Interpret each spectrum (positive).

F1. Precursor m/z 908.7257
578.5220 (28), 579.5244 (28), 590.4833 (23), 591.4884 (25, C36H65NO5+•), 611.4649 (24, C39H63O5+), 616.4999 (29), 617.5042 (44, C38H67NO5+•), 749.6141 (34, C49H81O5+), 873.7416 (100), 891.7031 (75, C57H95O7+)
ID: Ion formula probably C57H98NO7+. This scan alone may not settle the call. Confidence 0.80. It comes off at 8.8 min.

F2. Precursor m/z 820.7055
88.1129 (4), 369.3535 (4, C27H45+), 493.3893 (10, C30H53O5+), 519.4047 (6, C32H55O5+), 521.4199 (17, C32H57O5+), 547.4341 (9, C34H59O5+), 577.5173 (3, C37H69O4+), 631.5664 (7, C41H75O4+), 803.6747 (15, C50H91O7+), 820.7022 (100, precursor)
ID: Ion formula probably C50H94NO7+. This scan alone may not settle the call. Confidence 0.71. It comes off at 8.9 min.

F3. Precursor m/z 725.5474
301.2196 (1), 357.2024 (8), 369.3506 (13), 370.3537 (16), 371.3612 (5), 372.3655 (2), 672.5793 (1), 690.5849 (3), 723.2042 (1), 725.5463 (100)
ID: Ion formula C47H74NaO4+; adduct and structure open. This ion alone may not settle the call. It comes off at 8.9 min.

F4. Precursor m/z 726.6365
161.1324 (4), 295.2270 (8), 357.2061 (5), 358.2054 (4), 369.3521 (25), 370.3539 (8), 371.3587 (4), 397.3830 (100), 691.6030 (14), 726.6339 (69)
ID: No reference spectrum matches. Candidate ion formulas, none certain: C42H84N3O6+ (score 0.21, explains 87%). Neutral losses: H2O + NH3 to 691.6030. It comes off at 8.9 min.

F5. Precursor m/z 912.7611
595.4727 (6, C39H63O4+), 597.4871 (11, C39H65O4+), 599.5001 (8, C39H67O4+), 601.5181 (4), 877.7250 (100, C57H97O6+)
ID: Ion formula probably C57H102NO7+. It comes off at 8.9 min.

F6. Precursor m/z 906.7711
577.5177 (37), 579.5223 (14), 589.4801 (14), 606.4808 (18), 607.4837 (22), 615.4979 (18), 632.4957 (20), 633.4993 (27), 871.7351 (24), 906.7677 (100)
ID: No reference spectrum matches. No formula scored well. Neutral losses: H2O + NH3 to 871.7351. It comes off at 9.0 min.

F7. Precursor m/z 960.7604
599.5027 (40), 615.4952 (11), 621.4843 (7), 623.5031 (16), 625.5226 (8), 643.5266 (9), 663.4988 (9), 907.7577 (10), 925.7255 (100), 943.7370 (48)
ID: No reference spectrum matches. No formula scored well. Neutral losses: NH3 to 943.7370, H2O + NH3 to 925.7255. It comes off at 9.0 min.

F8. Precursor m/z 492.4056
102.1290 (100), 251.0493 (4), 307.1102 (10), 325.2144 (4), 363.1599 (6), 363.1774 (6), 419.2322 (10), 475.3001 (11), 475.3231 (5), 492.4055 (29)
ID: Ion formula probably C30H54NO4+. This scan alone may not settle the call. It comes off at 9.1 min.

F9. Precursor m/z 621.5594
117.0675 (2), 230.2445 (9), 257.2235 (5), 291.2310 (3, C19H31O2+), 319.2646 (5, C21H35O2+), 333.2666 (3), 369.3542 (33, C27H45+), 409.3854 (5, C30H49+), 547.5713 (7), 621.5629 (100, precursor)
ID: Tentatively the lipid CE 16:2 (C43H72O2, [M+H]+). Confidence 0.69. It comes off at 9.2 min.

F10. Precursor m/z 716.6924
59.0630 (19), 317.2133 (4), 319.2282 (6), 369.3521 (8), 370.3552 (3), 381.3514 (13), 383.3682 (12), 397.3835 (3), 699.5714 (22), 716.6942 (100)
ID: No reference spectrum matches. No formula scored well. It comes off at 9.3 min.

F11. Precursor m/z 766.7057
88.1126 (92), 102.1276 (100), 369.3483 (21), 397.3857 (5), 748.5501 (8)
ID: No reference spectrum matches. No formula scored well. Fragments with one fitting formula: 102.1276 C6H16N+, 88.1126 C5H14N+. It comes off at 9.4 min.

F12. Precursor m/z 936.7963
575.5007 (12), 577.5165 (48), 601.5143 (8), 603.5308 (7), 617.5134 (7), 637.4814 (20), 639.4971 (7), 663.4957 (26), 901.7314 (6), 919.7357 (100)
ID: Ion formula probably C60H106NO6+. It comes off at 9.4 min.

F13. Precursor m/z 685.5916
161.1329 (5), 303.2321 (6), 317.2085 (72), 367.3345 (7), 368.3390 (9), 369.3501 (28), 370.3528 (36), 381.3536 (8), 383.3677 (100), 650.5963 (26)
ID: Ion formula probably C48H77O2+. This ion alone may not settle the call. It comes off at 9.4 min.

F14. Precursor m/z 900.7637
277.2156 (6), 589.5129 (12), 601.4796 (12, C36H66NaO5+), 603.5010 (10), 613.4788 (11, C37H66NaO5+), 615.4950 (10, C37H68NaO5+), 627.4904 (5), 865.7295 (8), 883.7387 (82, C54H100NaO7+), 900.7513 (100)
ID: Ion formula probably C54H103NNaO7+. This ion alone may not settle the call. Confidence 0.82. It comes off at 9.4 min.

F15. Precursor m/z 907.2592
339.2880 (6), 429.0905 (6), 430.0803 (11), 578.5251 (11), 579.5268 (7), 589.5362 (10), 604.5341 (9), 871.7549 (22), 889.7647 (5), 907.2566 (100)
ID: Reads as siloxane background ion. This scan alone may not settle the call. Confidence 0.93. It comes off at 9.4 min.

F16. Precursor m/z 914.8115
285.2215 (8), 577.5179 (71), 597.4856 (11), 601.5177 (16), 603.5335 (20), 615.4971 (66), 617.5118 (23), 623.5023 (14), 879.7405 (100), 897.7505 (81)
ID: Ion formula probably C58H108NO6+. It comes off at 9.4 min.

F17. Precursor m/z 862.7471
277.2159 (12, C18H29O2+), 549.4857 (14, C35H65O4+), 551.5015 (28, C35H67O4+), 563.4692 (7, C35H63O5+), 577.5160 (5, C37H69O4+), 589.4819 (79, C37H65O5+), 591.4968 (8, C37H67O5+), 617.5135 (6, C39H69O5+), 845.7205 (100, C53H97O7+), 862.7479 (82, precursor)
ID: C53H100NO7+; most likely C53H96O7 as [M+NH4]+. No structure assigned. Likely class: Glycerolipids. Confidence 0.95. It comes off at 9.5 min.

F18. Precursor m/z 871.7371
179.1436 (2, C12H19O+), 277.2164 (14, C18H29O2+), 577.5179 (35, C37H69O4+), 589.4813 (38, C37H65O5+), 615.4958 (48, C39H67O5+), 871.7361 (100, precursor)
ID: Ion formula probably C55H99O7+. It comes off at 9.5 min.

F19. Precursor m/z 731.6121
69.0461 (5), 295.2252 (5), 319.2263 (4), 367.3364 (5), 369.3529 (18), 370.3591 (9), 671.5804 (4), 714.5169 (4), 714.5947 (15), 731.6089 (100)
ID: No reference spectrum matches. No formula scored well. It comes off at 9.5 min.

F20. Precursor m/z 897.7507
277.2148 (6, C18H29O2+), 603.5338 (17, C39H71O4+), 613.4799 (6, C39H65O5+), 615.4979 (35, C39H67O5+), 617.5114 (2, C39H69O5+), 641.5113 (1), 897.7487 (100, precursor)
ID: Ion formula probably C57H101O7+. This ion alone may not settle the call. Confidence 0.67. It comes off at 9.5 min.

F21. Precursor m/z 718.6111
301.2167 (5, C20H29O2+), 319.2270 (34, C20H31O3+), 333.2062 (13), 369.3525 (27, C27H45+), 370.3565 (5), 383.3671 (100, C28H47+), 701.5837 (70, C48H77O3+)
ID: C48H80NO3+; most likely C48H76O3 as [M+NH4]+. No structure assigned. Confidence 0.75. It comes off at 9.6 min.
Ranked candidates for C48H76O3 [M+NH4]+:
CCCCCC(=O)C=CC=CCC=CCC=CCCCC(=O)OC1CCC2(C)C(=CCC3C2CCC2(C)C(C(C)CCC(C)C(C)C)CCC32)C1 (in silico) 0.08
CCCCCC=CCC=CCC=CC=CC(=O)CCCC(=O)OC1CCC2(C)C(=CCC3C2CCC2(C)C(C(C)CCC(C)C(C)C)CCC32)C1 (in silico) 0.07
other 0.85

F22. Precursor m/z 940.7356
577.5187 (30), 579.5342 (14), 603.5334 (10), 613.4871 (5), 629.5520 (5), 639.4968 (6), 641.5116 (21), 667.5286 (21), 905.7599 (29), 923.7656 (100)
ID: Ion formula C61H98NO6+; adduct and structure open. It comes off at 9.7 min.

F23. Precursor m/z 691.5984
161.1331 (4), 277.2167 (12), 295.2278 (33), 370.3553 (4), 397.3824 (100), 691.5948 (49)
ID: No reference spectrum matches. Candidate ion formulas, none certain: C47H79O3+ (score 0.36, explains 87%); C45H80NaO3+ (score 0.09, explains 95%). It comes off at 9.8 min.

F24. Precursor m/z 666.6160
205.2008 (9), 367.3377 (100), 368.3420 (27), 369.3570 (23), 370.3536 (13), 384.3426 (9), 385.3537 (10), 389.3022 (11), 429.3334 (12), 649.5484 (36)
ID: Ion formula probably C45H80NO2+. This scan alone may not settle the call. It comes off at 9.8 min.

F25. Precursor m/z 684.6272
367.3363 (100, C27H43+), 368.3372 (8), 369.3496 (14, C27H45+), 370.3552 (8), 371.3576 (5), 666.6174 (3), 684.6226 (19, precursor)
ID: Ion formula probably C45H82NO3+. Confidence 0.65. It comes off at 9.8 min.
Ranked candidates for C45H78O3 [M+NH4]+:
CCCCCCCCC=CCCCCCCCC(=O)OC1CC(O)CC2=CCC3C4CCC(C(C)CCCC(C)C)C4(C)CCC3C21C 0.17
CCCCCCCCC=CCCCCCCCC(=O)OC1CCC2(C)C(=CC(O)C3C2CCC2(C)C(C(C)CCCC(C)C)CCC32)C1 0.12
CCCCCCCCC=CCCCCCCCC(=O)OC1C=C2CC(O)CCC2(C)C2CCC3(C)C(C(C)CCCC(C)C)CCC3C12 0.10
other 0.61

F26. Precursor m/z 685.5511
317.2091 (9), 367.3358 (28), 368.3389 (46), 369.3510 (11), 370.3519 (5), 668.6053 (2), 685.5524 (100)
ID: Ion formula C45H74NaO3+; adduct and structure open. This ion alone may not settle the call. It comes off at 9.8 min.

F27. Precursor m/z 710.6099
295.2249 (7), 367.3350 (24, C27H43+), 369.3511 (100, C27H45+), 370.3532 (13), 371.3598 (11), 372.3622 (6, C26H46N+), 397.3804 (9), 411.3596 (11), 647.5827 (22, C41H77NO4+•), 693.6069 (20, C46H79NO3+•)
ID: Ion formula probably C46H80NO4+. Confidence 0.59. It comes off at 9.8 min.

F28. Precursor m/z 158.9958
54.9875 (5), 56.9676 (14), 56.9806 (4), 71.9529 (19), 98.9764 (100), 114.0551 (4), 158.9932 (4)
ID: Reads as inorganic or metal-containing ion. Confidence 0.80. It comes off at 9.8 min.

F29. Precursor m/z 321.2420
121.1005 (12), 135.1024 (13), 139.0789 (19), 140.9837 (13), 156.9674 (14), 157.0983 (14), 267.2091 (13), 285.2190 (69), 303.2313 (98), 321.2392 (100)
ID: Ion formula C20H33O3+; adduct and structure open. This scan alone may not settle the call. It comes off at 9.8 min.

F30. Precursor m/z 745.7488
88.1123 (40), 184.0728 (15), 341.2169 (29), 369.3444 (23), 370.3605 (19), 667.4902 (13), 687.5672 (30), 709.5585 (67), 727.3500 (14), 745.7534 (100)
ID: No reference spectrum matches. No formula scored well. Fragments with one fitting formula: 88.1123 C5H14N+. It comes off at 9.9 min.

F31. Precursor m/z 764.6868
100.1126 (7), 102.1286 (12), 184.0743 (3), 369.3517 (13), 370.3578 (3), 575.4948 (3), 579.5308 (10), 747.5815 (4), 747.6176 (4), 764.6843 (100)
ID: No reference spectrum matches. No formula scored well. Fragments with one fitting formula: 102.1286 C6H16N+, 100.1126 C6H14N+. It comes off at 9.9 min.

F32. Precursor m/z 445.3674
97.1050 (5), 102.1257 (3), 139.0787 (2), 139.1137 (6), 165.0921 (10, C10H13O2+), 179.0697 (28, C10H11O3+), 179.0833 (6), 185.1173 (15, C10H17O3+), 428.3757 (19), 445.3713 (100, precursor)
ID: Ion formula probably C29H49O3+. Confidence 0.86. It comes off at 10.0 min.
Ranked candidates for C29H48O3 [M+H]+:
CC(=O)Oc1cc(C)c2c(c1)CCC(C)(CCCC(C)CCCC(C)CCCC(C)C)O2 0.16
Cc1c(C)c2c(c(C)c1O)C(=O)CC(C)(CCCC(C)CCCC(C)CCCC(C)C)O2 0.13
Cc1c(C)c2c(c(C=O)c1O)CCC(C)(CCCC(C)CCCC(C)CCCC(C)C)O2 0.09
Cc1c(O)c(C)c2c(c1C=O)OC(C)(CCCC(C)CCCC(C)CCCC(C)C)CC2 0.09
Cc1c(O)c(C=O)c(C)c2c1CCC(C)(CCCC(C)CCCC(C)CCCC(C)C)O2 0.07
other 0.46

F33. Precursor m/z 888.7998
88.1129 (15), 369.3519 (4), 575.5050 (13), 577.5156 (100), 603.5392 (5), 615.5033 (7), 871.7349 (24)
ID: Ion formula C56H106NO6+; adduct and structure open. This scan alone may not settle the call. It comes off at 10.0 min.

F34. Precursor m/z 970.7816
615.4977 (5, C39H67O5+), 623.5084 (2), 625.5183 (11, C41H69O4+), 649.5229 (4), 651.5352 (3, C43H71O4+), 659.5985 (5, C43H79O4+), 671.5636 (3, C43H75O5+), 935.8036 (3), 953.8099 (21), 970.7860 (100, precursor)
ID: Ion formula probably C63H104NO6+. Likely class: Glycerolipids. Confidence 0.86. It comes off at 10.0 min.

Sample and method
Organism: Rattus norvegicus
This injection: method: reversed phase LC-QTOF; genotype: low capacity runner; material: plasma; treatment: ad libitum feeding; time: 52 weeks of diet; feeding state: Fed
Data set: Metabolomics Workbench ST000758 - GNPS - Effects of caloric restriction in HCR/LCR rats
